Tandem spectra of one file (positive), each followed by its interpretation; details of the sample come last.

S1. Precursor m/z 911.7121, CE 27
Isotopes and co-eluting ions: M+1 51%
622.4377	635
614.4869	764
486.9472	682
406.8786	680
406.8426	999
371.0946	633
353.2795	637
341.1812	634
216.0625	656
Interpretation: Composition C55H100KO7+; not identified further. Another ion of the same compound would help confirm this. tR 14.0 min.

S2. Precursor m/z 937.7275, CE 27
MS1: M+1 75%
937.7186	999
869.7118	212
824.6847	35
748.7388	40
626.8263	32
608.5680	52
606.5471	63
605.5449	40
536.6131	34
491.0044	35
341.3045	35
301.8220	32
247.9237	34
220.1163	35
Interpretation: Ion formula probably C57H102KO7+. Another ion of the same compound would help confirm this. tR 14.0 min.

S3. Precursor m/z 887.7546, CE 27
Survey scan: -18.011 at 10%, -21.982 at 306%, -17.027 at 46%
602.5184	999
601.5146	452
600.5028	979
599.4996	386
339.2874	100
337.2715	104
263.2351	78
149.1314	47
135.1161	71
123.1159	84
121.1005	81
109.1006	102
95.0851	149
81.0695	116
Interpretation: Ion formula probably C55H100NO7+. tR 14.0 min.

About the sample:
Organism or sample type: Helicoverpa armigera
Acquired on: Thermo Fusion Tribrid Orbitrap
Sample metadata: material: whole larvae; medium: artificial diet; method: positive mode; time: mid response (12-24 h); treatment: artificial diet (control); chromatography: Reversed phase; ACQUITY UPLC HSS T3 (100 x 2.1mm,1.8um)
Dataset: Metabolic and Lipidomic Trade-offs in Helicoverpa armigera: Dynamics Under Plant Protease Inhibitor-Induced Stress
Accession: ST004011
